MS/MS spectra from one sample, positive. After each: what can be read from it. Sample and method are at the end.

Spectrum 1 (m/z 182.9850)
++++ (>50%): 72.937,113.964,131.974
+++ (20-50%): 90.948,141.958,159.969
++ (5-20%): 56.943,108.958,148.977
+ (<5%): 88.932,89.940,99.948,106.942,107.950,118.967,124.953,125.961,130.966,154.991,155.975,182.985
Reads as inorganic or metal-containing ion. Estimated probability 0.80. It comes off at 0.1 min.

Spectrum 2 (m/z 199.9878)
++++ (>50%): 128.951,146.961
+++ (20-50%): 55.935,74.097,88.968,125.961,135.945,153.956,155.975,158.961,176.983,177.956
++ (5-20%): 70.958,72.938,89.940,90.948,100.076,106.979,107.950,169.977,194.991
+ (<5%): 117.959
Reads as inorganic or metal-containing ion. Estimated probability 0.80. It comes off at 0.1 min.

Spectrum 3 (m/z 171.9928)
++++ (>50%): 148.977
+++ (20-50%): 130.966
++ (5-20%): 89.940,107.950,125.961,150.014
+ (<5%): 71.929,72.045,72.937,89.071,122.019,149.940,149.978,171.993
Reads as inorganic or metal-containing ion. Estimated probability 0.80. It comes off at 0.1 min.

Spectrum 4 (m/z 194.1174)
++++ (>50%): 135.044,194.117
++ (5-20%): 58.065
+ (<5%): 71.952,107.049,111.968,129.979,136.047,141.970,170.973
[M]+ of C11H16NO2; a weak lead is (4-carboxyphenyl)methyl-trimethylazanium, C[N+](C)(C)Cc1ccc(C(=O)O)cc1 or something close to it. Estimated probability 0.52. It comes off at 0.1 min.
Ranked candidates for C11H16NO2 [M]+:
  (4-carboxyphenyl)methyl-trimethylazanium, C[N+](C)(C)Cc1ccc(C(=O)O)cc1 35%
  (3-carboxyphenyl)methyl-trimethylazanium, C[N+](C)(C)Cc1cccc(C(=O)O)c1 6%
  not listed 59%
Fragment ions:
  194.117 C11H16NO2+ (precursor)
  135.044 C8H7O2+ (loss of C3H9N)
  107.049 C7H7O+ (loss of C4H9NO)
  58.065 C3H8N+

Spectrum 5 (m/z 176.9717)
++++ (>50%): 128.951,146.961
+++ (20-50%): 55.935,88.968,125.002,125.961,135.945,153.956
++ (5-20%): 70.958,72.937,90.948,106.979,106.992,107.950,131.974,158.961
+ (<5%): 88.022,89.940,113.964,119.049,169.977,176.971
Reads as inorganic or metal-containing ion. Estimated probability 0.80. It comes off at 0.1 min.

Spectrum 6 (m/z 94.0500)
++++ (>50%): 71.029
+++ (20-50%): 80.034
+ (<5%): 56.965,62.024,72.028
Ion formula probably C2H8NO3+. Another ion of the same compound would help confirm this. Some main peaks are unassigned, so the spectrum may be mixed. It comes off at 0.1 min.

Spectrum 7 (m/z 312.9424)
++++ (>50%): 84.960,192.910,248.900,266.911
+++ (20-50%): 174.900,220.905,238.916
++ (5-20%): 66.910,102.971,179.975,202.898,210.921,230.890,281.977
Reads as inorganic or metal-containing ion. Estimated probability 0.80. It comes off at 0.1 min.

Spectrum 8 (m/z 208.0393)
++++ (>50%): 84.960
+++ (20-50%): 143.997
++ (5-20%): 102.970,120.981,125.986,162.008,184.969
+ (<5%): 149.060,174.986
Reads as calcium adduct ion (CaC7H10N3O2+). Estimated probability 0.80. It comes off at 0.1 min.

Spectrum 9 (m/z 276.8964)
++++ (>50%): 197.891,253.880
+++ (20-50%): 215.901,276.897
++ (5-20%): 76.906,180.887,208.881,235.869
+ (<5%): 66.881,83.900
Reads as inorganic or metal-containing ion. Estimated probability 0.80. It comes off at 0.1 min.

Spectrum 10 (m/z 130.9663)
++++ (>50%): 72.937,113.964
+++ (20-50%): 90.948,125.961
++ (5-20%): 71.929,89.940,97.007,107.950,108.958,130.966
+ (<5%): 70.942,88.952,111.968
Reads as inorganic or metal-containing ion. Estimated probability 0.80. It comes off at 0.1 min.

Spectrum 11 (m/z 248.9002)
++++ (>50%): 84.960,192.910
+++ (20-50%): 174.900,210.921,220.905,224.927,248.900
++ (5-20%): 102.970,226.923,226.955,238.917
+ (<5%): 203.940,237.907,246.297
Reads as inorganic or metal-containing ion. Estimated probability 0.80. It comes off at 0.1 min.

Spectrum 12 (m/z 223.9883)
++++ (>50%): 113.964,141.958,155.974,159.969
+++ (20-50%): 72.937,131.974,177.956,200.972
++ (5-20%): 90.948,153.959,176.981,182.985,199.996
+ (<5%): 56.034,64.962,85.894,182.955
Reads as inorganic or metal-containing ion. Estimated probability 0.80. It comes off at 0.1 min.

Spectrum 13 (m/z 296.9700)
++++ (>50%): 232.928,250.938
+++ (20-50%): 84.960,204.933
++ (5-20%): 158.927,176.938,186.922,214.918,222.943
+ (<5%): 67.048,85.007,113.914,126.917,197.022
Reads as inorganic or metal-containing ion. Estimated probability 0.80. It comes off at 0.1 min.

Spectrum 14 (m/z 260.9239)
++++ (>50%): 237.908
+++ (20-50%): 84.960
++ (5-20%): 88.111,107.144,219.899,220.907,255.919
Reads as inorganic or metal-containing ion. Estimated probability 0.80. It comes off at 0.1 min.

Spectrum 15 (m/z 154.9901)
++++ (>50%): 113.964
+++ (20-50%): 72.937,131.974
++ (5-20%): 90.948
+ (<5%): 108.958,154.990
Reads as inorganic or metal-containing ion. Estimated probability 0.80. It comes off at 0.2 min.

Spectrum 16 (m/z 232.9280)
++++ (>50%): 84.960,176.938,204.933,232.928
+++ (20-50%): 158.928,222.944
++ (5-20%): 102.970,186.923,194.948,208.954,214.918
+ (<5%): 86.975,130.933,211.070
Reads as inorganic or metal-containing ion. Estimated probability 0.80. It comes off at 0.2 min.

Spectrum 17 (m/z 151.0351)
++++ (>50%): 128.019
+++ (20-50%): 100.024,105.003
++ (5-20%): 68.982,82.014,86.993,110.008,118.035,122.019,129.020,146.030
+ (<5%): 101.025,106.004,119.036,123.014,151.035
Reads as magnesium adduct ion (MgC5H7N2O2+). Estimated probability 0.79. It comes off at 0.2 min.

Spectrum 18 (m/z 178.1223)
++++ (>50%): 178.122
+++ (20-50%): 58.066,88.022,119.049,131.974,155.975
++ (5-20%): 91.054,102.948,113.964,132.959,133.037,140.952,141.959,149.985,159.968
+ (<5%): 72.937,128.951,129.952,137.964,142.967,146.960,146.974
Ion formula C11H16NO+; adduct and structure open. It comes off at 0.2 min.

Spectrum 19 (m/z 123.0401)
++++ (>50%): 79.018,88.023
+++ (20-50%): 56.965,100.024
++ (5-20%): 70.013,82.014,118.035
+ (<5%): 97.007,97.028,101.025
Reads as magnesium adduct ion (MgC4H7N2O+). A better scan would help confirm this. Estimated probability 0.85. It comes off at 0.3 min.

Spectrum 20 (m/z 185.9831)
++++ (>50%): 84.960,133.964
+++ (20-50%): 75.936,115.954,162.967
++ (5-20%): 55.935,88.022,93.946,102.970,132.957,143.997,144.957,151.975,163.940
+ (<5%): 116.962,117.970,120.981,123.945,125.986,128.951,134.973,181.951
Reads as inorganic or metal-containing ion. Estimated probability 0.80. It comes off at 0.3 min.

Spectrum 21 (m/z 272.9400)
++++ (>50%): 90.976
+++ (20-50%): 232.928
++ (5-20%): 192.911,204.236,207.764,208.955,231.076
Reads as inorganic or metal-containing ion. Estimated probability 0.65. It comes off at 0.3 min.

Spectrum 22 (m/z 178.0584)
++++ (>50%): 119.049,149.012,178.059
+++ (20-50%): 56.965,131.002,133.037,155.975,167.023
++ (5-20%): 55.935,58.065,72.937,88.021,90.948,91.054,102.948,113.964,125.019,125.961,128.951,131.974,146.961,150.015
Ion formula C6H9N3NaO2+; adduct and structure open. A better scan would help confirm this. Some main peaks are unassigned, so the spectrum may be mixed. It comes off at 0.3 min.

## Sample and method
Source given for the study: food fermentation metagenome
Instrument: Q Exactive
Preparation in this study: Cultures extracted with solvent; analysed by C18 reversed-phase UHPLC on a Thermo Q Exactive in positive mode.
Method: C18 RP-UHPLC positive, Q Exactive
Dataset: cheese cultures - Jan 2018
